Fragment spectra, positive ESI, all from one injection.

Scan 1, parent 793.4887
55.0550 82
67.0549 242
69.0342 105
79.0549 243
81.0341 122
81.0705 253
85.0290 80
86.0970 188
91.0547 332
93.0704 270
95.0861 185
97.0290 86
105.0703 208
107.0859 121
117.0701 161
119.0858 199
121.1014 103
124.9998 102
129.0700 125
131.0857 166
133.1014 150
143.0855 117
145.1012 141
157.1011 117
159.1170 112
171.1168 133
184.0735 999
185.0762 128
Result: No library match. No formula scored well. Fragments with one fitting formula: 159.1170 C12H15+, 133.1014 C10H13+, 131.0857 C10H11+, 129.0700 C10H9+, 121.1014 C9H13+, 119.0858 C9H11+, 117.0701 C9H9+, 107.0859 C8H11+, 105.0703 C8H9+, 97.0290 C5H5O2+, 95.0861 C7H11+, 93.0704 C7H9+, 91.0547 C7H7+, 86.0970 C5H12N+, 85.0290 C4H5O2+, 81.0705 C6H9+, 81.0341 C5H5O+, 79.0549 C6H7+, 69.0342 C4H5O+, 67.0549 C5H7+. Commonly read as 91.0547 (benzyl or tropylium), though other structures fit. RT 10.7 min.

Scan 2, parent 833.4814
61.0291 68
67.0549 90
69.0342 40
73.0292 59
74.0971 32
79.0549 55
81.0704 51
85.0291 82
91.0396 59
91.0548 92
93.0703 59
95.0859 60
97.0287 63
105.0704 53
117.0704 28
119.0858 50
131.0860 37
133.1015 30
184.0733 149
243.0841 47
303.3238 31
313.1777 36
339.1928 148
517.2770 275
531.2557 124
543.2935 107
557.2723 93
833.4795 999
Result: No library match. No formula scored well. Fragments with one fitting formula: 133.1015 C10H13+, 131.0860 C10H11+, 119.0858 C9H11+, 117.0704 C9H9+, 105.0704 C8H9+, 97.0287 C5H5O2+, 95.0859 C7H11+, 93.0703 C7H9+, 91.0548 C7H7+, 91.0396 C3H7O3+, 85.0291 C4H5O2+, 81.0704 C6H9+, 79.0549 C6H7+, 74.0971 C4H12N+, 69.0342 C4H5O+, 67.0549 C5H7+. Commonly read as 91.0548 (benzyl or tropylium), though other structures fit. RT 10.9 min.

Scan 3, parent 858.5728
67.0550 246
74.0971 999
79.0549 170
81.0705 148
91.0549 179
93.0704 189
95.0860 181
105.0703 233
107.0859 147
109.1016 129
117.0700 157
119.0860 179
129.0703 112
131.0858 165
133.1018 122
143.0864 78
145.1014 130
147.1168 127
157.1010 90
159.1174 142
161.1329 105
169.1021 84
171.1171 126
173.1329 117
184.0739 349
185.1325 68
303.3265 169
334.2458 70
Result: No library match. No formula scored well. Fragments with one fitting formula: 173.1329 C13H17+, 171.1171 C13H15+, 169.1021 C13H13+, 161.1329 C12H17+, 159.1174 C12H15+, 145.1014 C11H13+, 143.0864 C11H11+, 133.1018 C10H13+, 131.0858 C10H11+, 129.0703 C10H9+, 119.0860 C9H11+, 117.0700 C9H9+, 109.1016 C8H13+, 107.0859 C8H11+, 105.0703 C8H9+, 95.0860 C7H11+, 93.0704 C7H9+, 91.0549 C7H7+, 81.0705 C6H9+, 79.0549 C6H7+, 74.0971 C4H12N+. Commonly read as 91.0549 (benzyl or tropylium), though other structures fit. RT 10.9 min.

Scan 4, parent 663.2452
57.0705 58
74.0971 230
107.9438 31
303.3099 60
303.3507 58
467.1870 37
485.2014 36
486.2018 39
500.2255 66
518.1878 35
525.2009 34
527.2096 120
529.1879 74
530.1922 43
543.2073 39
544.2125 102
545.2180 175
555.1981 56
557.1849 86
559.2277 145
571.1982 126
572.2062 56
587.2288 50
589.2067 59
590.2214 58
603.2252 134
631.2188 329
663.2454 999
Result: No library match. No formula scored well. Neutral losses: C2H4O2 to 603.2252. Fragments with one fitting formula: 74.0971 C4H12N+, 57.0705 C4H9+. RT 11.1 min.

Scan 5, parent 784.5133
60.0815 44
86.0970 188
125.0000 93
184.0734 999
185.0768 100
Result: Tentatively the lipid PC 34:5;O2 (C42H74NO10P, [M+H]+). Estimated probability 0.61. RT 10.8 min.
Peak formulas, by exact mass: 60.0815: C3H10N+ | 86.0970: C5H12N+ | 125.0000: C2H6O4P+ | 184.0734: C5H15NO4P+

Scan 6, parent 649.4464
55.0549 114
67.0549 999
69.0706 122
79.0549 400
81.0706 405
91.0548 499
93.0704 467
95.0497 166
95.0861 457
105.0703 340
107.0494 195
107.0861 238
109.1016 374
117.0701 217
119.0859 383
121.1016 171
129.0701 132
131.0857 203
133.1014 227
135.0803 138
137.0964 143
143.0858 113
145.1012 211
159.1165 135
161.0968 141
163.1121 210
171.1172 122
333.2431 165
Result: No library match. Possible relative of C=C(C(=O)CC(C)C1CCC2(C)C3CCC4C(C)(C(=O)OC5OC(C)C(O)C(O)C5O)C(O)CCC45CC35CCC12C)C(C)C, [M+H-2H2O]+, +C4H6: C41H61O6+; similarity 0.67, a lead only. Ranked ion formulas (unconfirmed): C41H61O6+, score 0.79. The first would be C41H60O6 as [M+H]+. If C41H61O6+: assigned ions: 333.2431 C21H33O3+, 171.1172 C13H15+, 163.1121 C11H15O+, 161.0968 C11H13O+, 159.1165 C12H15+, 145.1012 C11H13+, 143.0858 C11H11+, 137.0964 C9H13O+, 135.0803 C9H11O+, 133.1014 C10H13+, 131.0857 C10H11+, 129.0701 C10H9+, 121.1016 C9H13+, 119.0859 C9H11+, 117.0701 C9H9+, 109.1016 C8H13+, 107.0861 C8H11+, 107.0494 C7H7O+, 105.0703 C8H9+, 95.0861 C7H11+, 95.0497 C6H7O+, 93.0704 C7H9+, 91.0548 C7H7+, 81.0706 C6H9+, 79.0549 C6H7+, 69.0706 C5H9+, 67.0549 C5H7+, 55.0549 C4H7+. RT 10.9 min.

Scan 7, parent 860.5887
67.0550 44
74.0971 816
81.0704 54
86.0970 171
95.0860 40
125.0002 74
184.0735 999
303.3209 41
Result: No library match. No formula scored well. Fragments with one fitting formula: 86.0970 C5H12N+, 81.0704 C6H9+, 74.0971 C4H12N+. RT 10.8 min.

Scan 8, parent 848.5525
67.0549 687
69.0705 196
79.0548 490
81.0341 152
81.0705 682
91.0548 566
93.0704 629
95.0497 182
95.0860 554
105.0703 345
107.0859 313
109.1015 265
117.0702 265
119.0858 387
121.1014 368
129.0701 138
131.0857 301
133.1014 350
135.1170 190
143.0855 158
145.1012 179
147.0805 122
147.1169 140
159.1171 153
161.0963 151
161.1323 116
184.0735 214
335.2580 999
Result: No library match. No formula scored well. Fragments with one fitting formula: 161.0963 C11H13O+, 159.1171 C12H15+, 145.1012 C11H13+, 135.1170 C10H15+, 133.1014 C10H13+, 131.0857 C10H11+, 129.0701 C10H9+, 121.1014 C9H13+, 119.0858 C9H11+, 117.0702 C9H9+, 109.1015 C8H13+, 107.0859 C8H11+, 105.0703 C8H9+, 95.0860 C7H11+, 95.0497 C6H7O+, 93.0704 C7H9+, 91.0548 C7H7+, 81.0705 C6H9+, 81.0341 C5H5O+, 79.0548 C6H7+, 69.0705 C5H9+, 67.0549 C5H7+. Commonly read as 91.0548 (benzyl or tropylium), though other structures fit. RT 10.8 min.

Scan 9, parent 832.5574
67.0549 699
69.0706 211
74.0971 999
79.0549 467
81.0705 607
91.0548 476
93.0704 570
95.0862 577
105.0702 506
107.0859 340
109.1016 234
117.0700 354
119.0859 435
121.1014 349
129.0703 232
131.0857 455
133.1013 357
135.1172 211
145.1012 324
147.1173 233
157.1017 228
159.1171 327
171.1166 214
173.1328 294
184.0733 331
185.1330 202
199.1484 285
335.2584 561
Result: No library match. No formula scored well. Fragments with one fitting formula: 173.1328 C13H17+, 159.1171 C12H15+, 157.1017 C12H13+, 147.1173 C11H15+, 145.1012 C11H13+, 135.1172 C10H15+, 133.1013 C10H13+, 131.0857 C10H11+, 129.0703 C10H9+, 121.1014 C9H13+, 119.0859 C9H11+, 117.0700 C9H9+, 109.1016 C8H13+, 107.0859 C8H11+, 105.0702 C8H9+, 95.0862 C7H11+, 93.0704 C7H9+, 91.0548 C7H7+, 81.0705 C6H9+, 79.0549 C6H7+, 74.0971 C4H12N+, 67.0549 C5H7+. Commonly read as 91.0548 (benzyl or tropylium), though other structures fit. RT 11.0 min.

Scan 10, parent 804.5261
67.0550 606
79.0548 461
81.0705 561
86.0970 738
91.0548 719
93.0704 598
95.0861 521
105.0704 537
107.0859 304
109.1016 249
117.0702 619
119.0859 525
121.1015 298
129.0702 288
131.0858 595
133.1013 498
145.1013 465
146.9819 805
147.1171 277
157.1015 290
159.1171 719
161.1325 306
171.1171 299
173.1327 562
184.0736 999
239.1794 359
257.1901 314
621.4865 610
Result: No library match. No formula scored well. Fragments with one fitting formula: 173.1327 C13H17+, 171.1171 C13H15+, 159.1171 C12H15+, 157.1015 C12H13+, 147.1171 C11H15+, 145.1013 C11H13+, 133.1013 C10H13+, 131.0858 C10H11+, 129.0702 C10H9+, 121.1015 C9H13+, 119.0859 C9H11+, 117.0702 C9H9+, 109.1016 C8H13+, 107.0859 C8H11+, 105.0704 C8H9+, 95.0861 C7H11+, 93.0704 C7H9+, 91.0548 C7H7+, 86.0970 C5H12N+, 81.0705 C6H9+, 79.0548 C6H7+. Commonly read as 91.0548 (benzyl or tropylium), though other structures fit. RT 10.8 min.

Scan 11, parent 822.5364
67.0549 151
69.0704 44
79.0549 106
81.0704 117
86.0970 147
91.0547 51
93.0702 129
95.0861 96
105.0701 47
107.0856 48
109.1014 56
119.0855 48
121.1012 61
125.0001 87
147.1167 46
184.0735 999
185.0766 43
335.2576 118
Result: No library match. No formula scored well. Fragments with one fitting formula: 121.1012 C9H13+, 109.1014 C8H13+, 95.0861 C7H11+, 93.0702 C7H9+, 91.0547 C7H7+, 86.0970 C5H12N+, 81.0704 C6H9+, 79.0549 C6H7+, 67.0549 C5H7+. RT 10.8 min.

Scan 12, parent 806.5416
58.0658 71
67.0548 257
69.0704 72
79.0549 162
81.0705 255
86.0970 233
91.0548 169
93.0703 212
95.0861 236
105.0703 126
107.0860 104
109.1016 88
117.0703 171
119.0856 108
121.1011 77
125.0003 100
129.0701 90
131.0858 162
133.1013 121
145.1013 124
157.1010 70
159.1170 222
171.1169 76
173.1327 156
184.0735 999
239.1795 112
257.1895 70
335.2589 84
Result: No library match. No formula scored well. Fragments with one fitting formula: 173.1327 C13H17+, 159.1170 C12H15+, 145.1013 C11H13+, 133.1013 C10H13+, 131.0858 C10H11+, 129.0701 C10H9+, 119.0856 C9H11+, 117.0703 C9H9+, 109.1016 C8H13+, 107.0860 C8H11+, 105.0703 C8H9+, 95.0861 C7H11+, 93.0703 C7H9+, 91.0548 C7H7+, 86.0970 C5H12N+, 81.0705 C6H9+, 79.0549 C6H7+, 69.0704 C5H9+, 67.0548 C5H7+. Commonly read as 91.0548 (benzyl or tropylium), though other structures fit. RT 10.9 min.

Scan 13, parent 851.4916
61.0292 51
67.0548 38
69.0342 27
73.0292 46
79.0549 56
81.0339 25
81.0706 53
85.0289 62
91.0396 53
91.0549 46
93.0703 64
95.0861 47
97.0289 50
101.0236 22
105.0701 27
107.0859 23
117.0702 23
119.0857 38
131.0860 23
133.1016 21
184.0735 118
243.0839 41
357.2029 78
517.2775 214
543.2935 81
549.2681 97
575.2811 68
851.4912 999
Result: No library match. No formula scored well. Fragments with one fitting formula: 133.1016 C10H13+, 131.0860 C10H11+, 119.0857 C9H11+, 117.0702 C9H9+, 107.0859 C8H11+, 105.0701 C8H9+, 101.0236 C4H5O3+, 97.0289 C5H5O2+, 95.0861 C7H11+, 93.0703 C7H9+, 91.0549 C7H7+, 91.0396 C3H7O3+, 85.0289 C4H5O2+, 81.0706 C6H9+, 81.0339 C5H5O+, 79.0549 C6H7+, 69.0342 C4H5O+, 67.0548 C5H7+. Commonly read as 91.0549 (benzyl or tropylium), though other structures fit. RT 10.7 min.

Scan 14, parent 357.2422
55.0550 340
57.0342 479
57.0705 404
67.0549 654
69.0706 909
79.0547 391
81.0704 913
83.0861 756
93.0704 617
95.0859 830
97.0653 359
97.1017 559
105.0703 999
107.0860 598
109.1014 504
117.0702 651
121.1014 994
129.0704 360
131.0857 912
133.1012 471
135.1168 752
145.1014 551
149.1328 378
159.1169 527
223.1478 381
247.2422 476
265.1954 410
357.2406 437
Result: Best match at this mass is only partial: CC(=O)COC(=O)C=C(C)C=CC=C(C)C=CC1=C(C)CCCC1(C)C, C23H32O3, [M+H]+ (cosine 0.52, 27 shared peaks). Ranked ion formulas (unconfirmed): C23H33O3+, score 0.82. If C23H33O3+: fragments: 265.1954 C20H25+, 159.1169 C12H15+, 149.1328 C11H17+, 145.1014 C11H13+, 135.1168 C10H15+, 133.1012 C10H13+, 131.0857 C10H11+, 129.0704 C10H9+, 121.1014 C9H13+, 117.0702 C9H9+, 109.1014 C8H13+, 107.0860 C8H11+, 105.0703 C8H9+, 97.1017 C7H13+, 97.0653 C6H9O+, 95.0859 C7H11+, 93.0704 C7H9+, 83.0861 C6H11+, 81.0704 C6H9+, 79.0547 C6H7+, 69.0706 C5H9+, 67.0549 C5H7+, 57.0705 C4H9+, 57.0342 C3H5O+, 55.0550 C4H7+. RT 10.9 min.

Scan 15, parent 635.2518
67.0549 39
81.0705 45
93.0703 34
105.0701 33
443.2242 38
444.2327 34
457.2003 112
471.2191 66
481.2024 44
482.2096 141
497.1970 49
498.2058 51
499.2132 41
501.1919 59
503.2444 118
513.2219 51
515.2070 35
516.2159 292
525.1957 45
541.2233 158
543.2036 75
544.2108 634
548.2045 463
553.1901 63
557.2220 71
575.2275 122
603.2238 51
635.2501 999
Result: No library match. No formula scored well. Fragments with one fitting formula: 105.0701 C8H9+, 93.0703 C7H9+, 81.0705 C6H9+, 67.0549 C5H7+. RT 10.9 min.

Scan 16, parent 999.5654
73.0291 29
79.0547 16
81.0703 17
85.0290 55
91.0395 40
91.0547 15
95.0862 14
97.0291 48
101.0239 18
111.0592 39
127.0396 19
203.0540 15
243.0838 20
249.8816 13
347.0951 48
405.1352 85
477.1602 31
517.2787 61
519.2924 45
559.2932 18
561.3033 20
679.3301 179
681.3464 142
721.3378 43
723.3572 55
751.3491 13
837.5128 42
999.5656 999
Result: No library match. No formula scored well. Fragments with one fitting formula: 127.0396 C6H7O3+, 101.0239 C4H5O3+, 97.0291 C5H5O2+, 95.0862 C7H11+, 91.0547 C7H7+, 91.0395 C3H7O3+, 85.0290 C4H5O2+, 81.0703 C6H9+, 79.0547 C6H7+, 73.0291 C3H5O2+. RT 10.7 min.

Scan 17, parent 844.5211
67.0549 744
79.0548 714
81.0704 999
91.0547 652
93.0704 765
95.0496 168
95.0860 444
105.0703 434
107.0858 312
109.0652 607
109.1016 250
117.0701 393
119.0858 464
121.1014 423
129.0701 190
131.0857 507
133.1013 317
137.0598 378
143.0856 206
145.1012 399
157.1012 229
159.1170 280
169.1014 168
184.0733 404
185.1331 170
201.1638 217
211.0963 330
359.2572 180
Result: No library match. No formula scored well. Fragments with one fitting formula: 169.1014 C13H13+, 159.1170 C12H15+, 143.0856 C11H11+, 133.1013 C10H13+, 131.0857 C10H11+, 129.0701 C10H9+, 121.1014 C9H13+, 119.0858 C9H11+, 117.0701 C9H9+, 109.1016 C8H13+, 109.0652 C7H9O+, 107.0858 C8H11+, 105.0703 C8H9+, 95.0860 C7H11+, 95.0496 C6H7O+, 93.0704 C7H9+, 91.0547 C7H7+, 81.0704 C6H9+, 79.0548 C6H7+, 67.0549 C5H7+. Commonly read as 91.0547 (benzyl or tropylium), though other structures fit. RT 10.8 min.

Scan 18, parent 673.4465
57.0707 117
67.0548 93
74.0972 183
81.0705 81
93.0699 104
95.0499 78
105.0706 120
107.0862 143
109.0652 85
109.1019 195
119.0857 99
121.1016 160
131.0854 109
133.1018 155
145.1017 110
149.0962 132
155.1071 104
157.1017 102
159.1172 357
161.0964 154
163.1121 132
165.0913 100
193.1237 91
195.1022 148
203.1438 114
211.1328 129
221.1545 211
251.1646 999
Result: Tentative composition C43H61O6+. Class: Prenol lipids. Estimated probability 0.55. RT 11.0 min.
Peak formulas, by exact mass: 57.0707: C4H9+ | 67.0548: C5H7+ | 81.0705: C6H9+ | 93.0699: C7H9+ | 95.0499: C6H7O+ | 105.0706: C8H9+ | 107.0862: C8H11+ | 109.0652: C7H9O+ | 109.1019: C8H13+ | 119.0857: C9H11+ | 121.1016: C9H13+ | 131.0854: C10H11+ | 133.1018: C10H13+ | 145.1017: C11H13+ | 149.0962: C10H13O+ | 155.1071: C9H15O2+ | 157.1017: C12H13+ | 159.1172: C12H15+ | 161.0964: C11H13O+ | 163.1121: C11H15O+ | 165.0913: C10H13O2+ | 193.1237: C12H17O2+ | 195.1022: C11H15O3+ | 203.1438: C14H19O+ | 211.1328: C12H19O3+ | 221.1545: C14H21O2+ | 251.1646: C15H23O3+

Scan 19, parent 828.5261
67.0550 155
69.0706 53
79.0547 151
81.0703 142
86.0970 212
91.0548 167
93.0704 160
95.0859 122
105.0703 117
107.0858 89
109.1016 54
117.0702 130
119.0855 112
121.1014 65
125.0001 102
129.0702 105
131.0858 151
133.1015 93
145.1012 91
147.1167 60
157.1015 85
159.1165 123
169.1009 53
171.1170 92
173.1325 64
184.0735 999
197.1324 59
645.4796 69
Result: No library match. No formula scored well. Fragments with one fitting formula: 171.1170 C13H15+, 157.1015 C12H13+, 133.1015 C10H13+, 131.0858 C10H11+, 129.0702 C10H9+, 121.1014 C9H13+, 117.0702 C9H9+, 109.1016 C8H13+, 107.0858 C8H11+, 105.0703 C8H9+, 95.0859 C7H11+, 93.0704 C7H9+, 91.0548 C7H7+, 86.0970 C5H12N+, 81.0703 C6H9+, 79.0547 C6H7+, 69.0706 C5H9+. Commonly read as 91.0548 (benzyl or tropylium), though other structures fit. RT 10.8 min.

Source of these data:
Source: Desmarestia viridis
Mass spectrometer: Q Exactive HF
Preparation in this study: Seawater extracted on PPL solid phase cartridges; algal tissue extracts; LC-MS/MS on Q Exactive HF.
Material: algal tissue extract
Setting: kelp forest site 2
Data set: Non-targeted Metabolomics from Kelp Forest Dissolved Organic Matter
